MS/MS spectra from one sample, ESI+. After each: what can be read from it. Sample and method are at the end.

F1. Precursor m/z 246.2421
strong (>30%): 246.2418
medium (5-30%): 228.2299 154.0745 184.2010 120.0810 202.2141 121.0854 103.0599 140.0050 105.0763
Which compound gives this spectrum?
Precursor loses H2O to 228.2299. No formula scored well. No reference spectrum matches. tR 109 s.

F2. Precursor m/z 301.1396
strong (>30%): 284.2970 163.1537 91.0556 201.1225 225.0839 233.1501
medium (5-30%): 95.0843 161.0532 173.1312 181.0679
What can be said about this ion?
Small ions: 163.1537 C6H19N4O+. No formula scored well. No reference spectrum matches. tR 130 s.

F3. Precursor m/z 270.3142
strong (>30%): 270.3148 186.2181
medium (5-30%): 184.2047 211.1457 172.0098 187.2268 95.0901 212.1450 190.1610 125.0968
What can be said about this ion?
Best ion formula, uncertain: C18H40N+. tR 135 s.

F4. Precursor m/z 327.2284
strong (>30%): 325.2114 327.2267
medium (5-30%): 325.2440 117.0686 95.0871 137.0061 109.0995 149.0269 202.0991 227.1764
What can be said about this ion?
Small ions: 95.0871 C7H11+. Candidate ion formulas, none certain: C17H31N2O4+ (score 0.20, explains 52%). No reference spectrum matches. tR 152 s.

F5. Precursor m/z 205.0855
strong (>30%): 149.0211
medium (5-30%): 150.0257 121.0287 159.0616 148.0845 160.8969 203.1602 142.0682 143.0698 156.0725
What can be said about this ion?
The ion is C12H13O3+. Some main peaks are unassigned, so the spectrum may be mixed. tR 155 s.

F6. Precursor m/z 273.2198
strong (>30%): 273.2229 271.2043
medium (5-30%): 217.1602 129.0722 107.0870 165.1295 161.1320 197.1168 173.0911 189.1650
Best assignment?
Best ion formula, uncertain: C19H29O+. tR 168 s.

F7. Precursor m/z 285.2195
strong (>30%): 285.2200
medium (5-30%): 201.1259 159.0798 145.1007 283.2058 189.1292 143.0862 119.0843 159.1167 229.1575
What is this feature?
Best ion formula, uncertain: C20H29O+. A better scan would help confirm this. tR 170 s.
Assigned peaks: m/z 285.2200 precursor | m/z 229.1575 C16H21O+ (loss of C4H8) | m/z 201.1259 C14H17O+ (loss of C6H12) | m/z 189.1292 C13H17O+ (loss of C7H12) | m/z 159.1167 C12H15+ (loss of C8H14O) | m/z 159.0798 C11H11O+ (loss of C9H18) | m/z 145.1007 C11H13+ (loss of C9H16O) | m/z 143.0862 C11H11+ (loss of C9H18O) | m/z 119.0843 C9H11+ (loss of C11H18O)

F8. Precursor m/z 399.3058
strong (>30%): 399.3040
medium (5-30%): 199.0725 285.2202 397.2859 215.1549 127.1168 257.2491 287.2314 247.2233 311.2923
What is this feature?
Best ion formula, uncertain: C28H40Na+. This ion alone may not settle the call. tR 172 s.

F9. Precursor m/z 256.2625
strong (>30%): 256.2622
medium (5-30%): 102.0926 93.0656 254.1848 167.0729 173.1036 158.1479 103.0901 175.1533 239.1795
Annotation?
Best ion formula, uncertain: C16H34NO+. A better scan would help confirm this. tR 174 s.

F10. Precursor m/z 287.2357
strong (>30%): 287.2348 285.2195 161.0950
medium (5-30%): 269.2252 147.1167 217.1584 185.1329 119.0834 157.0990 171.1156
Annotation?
The ion is C20H31O+. tR 175 s.
Assigned peaks: m/z 287.2348 precursor | m/z 269.2252 C20H29+ (loss of H2O) | m/z 217.1584 C15H21O+ (loss of C5H10) | m/z 185.1329 C14H17+ (loss of C6H14O) | m/z 171.1156 C13H15+ (loss of C7H16O) | m/z 161.0950 C11H13O+ (loss of C9H18) | m/z 147.1167 C11H15+ (loss of C9H16O)

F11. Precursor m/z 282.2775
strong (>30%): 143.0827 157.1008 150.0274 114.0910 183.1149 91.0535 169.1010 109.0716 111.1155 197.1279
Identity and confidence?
Best ion formula, uncertain: C18H36NO+. A better scan would help confirm this. Some main peaks are unassigned, so the spectrum may be mixed. tR 177 s.

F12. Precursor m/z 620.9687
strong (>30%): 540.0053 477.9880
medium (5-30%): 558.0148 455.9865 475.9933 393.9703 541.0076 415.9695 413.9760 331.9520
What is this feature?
Reads as inorganic or metal-containing ion. tR 219 s.

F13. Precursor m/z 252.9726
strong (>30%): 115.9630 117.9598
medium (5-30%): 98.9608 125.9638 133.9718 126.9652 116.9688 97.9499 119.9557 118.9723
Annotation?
Reads as inorganic or metal-containing ion. A better scan would help confirm this. tR 245 s.

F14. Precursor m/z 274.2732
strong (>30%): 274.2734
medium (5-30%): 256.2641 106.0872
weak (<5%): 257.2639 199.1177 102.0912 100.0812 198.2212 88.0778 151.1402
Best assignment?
Best ion formula, uncertain: C16H36NO2+. tR 362 s.

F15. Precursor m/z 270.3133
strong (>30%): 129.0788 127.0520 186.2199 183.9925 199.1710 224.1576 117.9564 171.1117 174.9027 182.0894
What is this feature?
Best ion formula, uncertain: C18H40N+. A better scan would help confirm this. tR 376 s.

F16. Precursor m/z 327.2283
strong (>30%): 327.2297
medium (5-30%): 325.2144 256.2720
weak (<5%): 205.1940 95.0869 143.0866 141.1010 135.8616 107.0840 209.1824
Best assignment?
Best ion formula, uncertain: C20H32NaO2+. This ion alone may not settle the call. tR 395 s.

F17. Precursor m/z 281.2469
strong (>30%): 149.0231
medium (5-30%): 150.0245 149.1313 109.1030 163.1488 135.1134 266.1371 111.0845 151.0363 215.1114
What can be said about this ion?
Small ions: 109.1030 C8H13+. No formula scored well. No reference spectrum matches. tR 401 s.

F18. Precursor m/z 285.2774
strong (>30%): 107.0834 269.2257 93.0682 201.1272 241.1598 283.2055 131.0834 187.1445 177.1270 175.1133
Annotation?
Best ion formula, uncertain: C18H37O2+. A better scan would help confirm this. Some main peaks are unassigned, so the spectrum may be mixed. tR 408 s.

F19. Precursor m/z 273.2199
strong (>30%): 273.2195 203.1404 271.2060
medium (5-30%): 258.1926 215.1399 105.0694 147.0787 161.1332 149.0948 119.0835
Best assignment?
The ion is C19H29O+. A better scan would help confirm this. Some main peaks are unassigned, so the spectrum may be mixed. tR 411 s.

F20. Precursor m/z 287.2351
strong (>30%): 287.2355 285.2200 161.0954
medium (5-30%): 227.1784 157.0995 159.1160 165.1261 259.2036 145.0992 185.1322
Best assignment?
The ion is C20H31O+. tR 414 s.
Assigned peaks: m/z 287.2355 precursor | m/z 259.2036 C18H27O+ (loss of C2H4) | m/z 227.1784 C17H23+ (loss of C3H8O) | m/z 185.1322 C14H17+ (loss of C6H14O) | m/z 165.1261 C11H17O+ (loss of C9H14) | m/z 161.0954 C11H13O+ (loss of C9H18) | m/z 159.1160 C12H15+ (loss of C8H16O) | m/z 157.0995 C12H13+ (loss of C8H18O)

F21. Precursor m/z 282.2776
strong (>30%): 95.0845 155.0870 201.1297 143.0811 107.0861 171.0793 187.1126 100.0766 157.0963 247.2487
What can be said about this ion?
Best ion formula, uncertain: C18H36NO+. A better scan would help confirm this. Some main peaks are unassigned, so the spectrum may be mixed. tR 416 s.

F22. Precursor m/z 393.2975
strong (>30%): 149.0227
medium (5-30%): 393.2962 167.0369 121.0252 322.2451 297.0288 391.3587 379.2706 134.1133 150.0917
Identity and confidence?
Best ion formula, uncertain: C22H42NaO4+. A better scan would help confirm this. tR 423 s.

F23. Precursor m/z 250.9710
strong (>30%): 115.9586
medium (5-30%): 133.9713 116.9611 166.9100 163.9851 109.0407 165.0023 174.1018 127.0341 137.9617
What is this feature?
Candidate ion formulas, none certain: C7H8ClN2O2S2+ (score 0.25, explains 61%). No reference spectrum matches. tR 539 s.

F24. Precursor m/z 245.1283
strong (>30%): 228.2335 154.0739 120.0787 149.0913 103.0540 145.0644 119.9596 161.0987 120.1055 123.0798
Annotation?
Best ion formula, uncertain: C14H17N2O2+. Some main peaks are unassigned, so the spectrum may be mixed. tR 588 s.

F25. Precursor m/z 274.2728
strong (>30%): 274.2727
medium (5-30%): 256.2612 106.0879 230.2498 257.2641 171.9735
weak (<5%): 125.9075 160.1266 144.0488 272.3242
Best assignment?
Best ion formula, uncertain: C16H36NO2+. tR 599 s.

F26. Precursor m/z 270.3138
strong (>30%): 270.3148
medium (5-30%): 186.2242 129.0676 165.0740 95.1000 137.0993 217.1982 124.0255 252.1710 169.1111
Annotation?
Best ion formula, uncertain: C18H40N+. A better scan would help confirm this. tR 615 s.

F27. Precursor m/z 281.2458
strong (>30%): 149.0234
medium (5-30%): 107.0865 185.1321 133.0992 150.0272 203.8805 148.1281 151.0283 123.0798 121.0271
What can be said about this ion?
Small ions: 107.0865 C8H11+. No formula scored well. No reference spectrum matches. tR 642 s.

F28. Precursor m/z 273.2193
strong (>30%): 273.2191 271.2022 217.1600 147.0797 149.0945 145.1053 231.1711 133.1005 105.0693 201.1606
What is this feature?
Best ion formula, uncertain: C19H29O+. A better scan would help confirm this. Some main peaks are unassigned, so the spectrum may be mixed. tR 649 s.

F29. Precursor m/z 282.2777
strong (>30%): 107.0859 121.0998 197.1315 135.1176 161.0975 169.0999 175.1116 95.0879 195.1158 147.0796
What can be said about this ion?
Best ion formula, uncertain: C18H36NO+. A better scan would help confirm this. Some main peaks are unassigned, so the spectrum may be mixed. tR 657 s.

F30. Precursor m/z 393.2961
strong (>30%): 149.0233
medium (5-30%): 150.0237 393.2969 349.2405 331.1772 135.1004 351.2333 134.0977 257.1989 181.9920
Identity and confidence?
Best ion formula, uncertain: C22H42NaO4+. A better scan would help confirm this. tR 662 s.

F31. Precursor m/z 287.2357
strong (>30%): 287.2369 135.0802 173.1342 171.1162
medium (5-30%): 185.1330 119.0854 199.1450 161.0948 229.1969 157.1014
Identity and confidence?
Likely formula C20H30O ([M+H]+, ion C20H31O+). tR 668 s.
Assigned peaks: m/z 287.2369 precursor | m/z 229.1969 C17H25+ (loss of C3H6O) | m/z 185.1330 C14H17+ (loss of C6H14O) | m/z 173.1342 C13H17+ (loss of C7H14O) | m/z 171.1162 C13H15+ (loss of C7H16O) | m/z 161.0948 C11H13O+ (loss of C9H18) | m/z 157.1014 C12H13+ (loss of C8H18O) | m/z 135.0802 C9H11O+ (loss of C11H20) | m/z 119.0854 C9H11+ (loss of C11H20O)
Structure candidates for C20H30O [M+H]+, most likely first: C=CC1(C)CCC2C(=CC(=O)C3C(C)(C)CCCC23C)C1: 4% | CC12CCC3(C1)C(=CC2=O)CCC1C(C)(C)CCCC13C: 3% | C=CC1(C)CC(=O)C2=C(CCC3C(C)(C)CCCC23C)C1: 3% | something else: 90%

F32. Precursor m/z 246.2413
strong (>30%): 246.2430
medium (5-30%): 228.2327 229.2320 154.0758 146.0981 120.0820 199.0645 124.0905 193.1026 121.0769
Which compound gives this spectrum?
Best ion formula, uncertain: C14H32NO2+. A better scan would help confirm this. tR 828 s.

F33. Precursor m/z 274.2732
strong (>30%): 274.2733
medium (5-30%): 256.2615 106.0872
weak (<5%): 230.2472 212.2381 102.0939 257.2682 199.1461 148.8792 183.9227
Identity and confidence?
Likely formula C16H35NO2 ([M+H]+, ion C16H36NO2+). tR 839 s.
Assigned peaks: m/z 274.2733 precursor | m/z 256.2615 C16H34NO+ (loss of H2O) | m/z 230.2472 C14H32NO+ (loss of C2H4O) | m/z 212.2381 C14H30N+ (loss of C2H6O2) | m/z 106.0872 C4H12NO2+ (loss of C12H24)
Structure candidates, most likely first: Lauryldiethanolamine, CCCCCCCCCCCCN(CCO)CCO as [M+H]+: 8% | Palmitic acid, CCCCCCCCCCCCCCCC(=O)O as [M+NH4]+: 5% | something else: 87%

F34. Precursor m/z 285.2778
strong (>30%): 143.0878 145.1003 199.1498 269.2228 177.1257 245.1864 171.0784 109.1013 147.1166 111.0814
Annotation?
Best ion formula, uncertain: C18H37O2+. A better scan would help confirm this. Some main peaks are unassigned, so the spectrum may be mixed. tR 886 s.

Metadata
Instrument: maXis
Run type: blank
Study: Cave Bacteria Metabolic Profiling
Accession: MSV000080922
